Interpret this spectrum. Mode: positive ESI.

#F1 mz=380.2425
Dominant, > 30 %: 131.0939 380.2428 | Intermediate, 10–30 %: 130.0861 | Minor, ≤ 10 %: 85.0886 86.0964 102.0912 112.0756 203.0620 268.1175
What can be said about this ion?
Tentative composition C21H34NO5+. Eluted at 246 s.
Possible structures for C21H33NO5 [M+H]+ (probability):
  CC(C)(C)OC(=O)C(N)C(C)(C)COc1cc(C(C)(C)C)ccc1C(=O)O (0.20)
  Punctaporonin K, C=C1CCC2(O)C(CC2(C)C)C(CO)=CC(O)C1NC(=O)C=C(C)CCO (0.06)
  CC(C)(C)OC(=O)CC(C)(C)C(N)Oc1cc(C(C)(C)C)ccc1C(=O)O (0.06)
  other (0.68)
Assigned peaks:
  m/z 102.0912 C5H12NO+
  m/z 112.0756 C6H10NO+
  m/z 130.0861 C6H12NO2+
  m/z 268.1175 C13H18NO5+
  m/z 380.2428 C21H34NO5+ precursor

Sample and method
Species: Homo sapiens
MS platform: Q Exactive
Extract: methanol-water (1:1)
Method: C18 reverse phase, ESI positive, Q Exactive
Material: tooth powder
Clinical group: no disease reported
Study: phase2 1000 teeth
MassIVE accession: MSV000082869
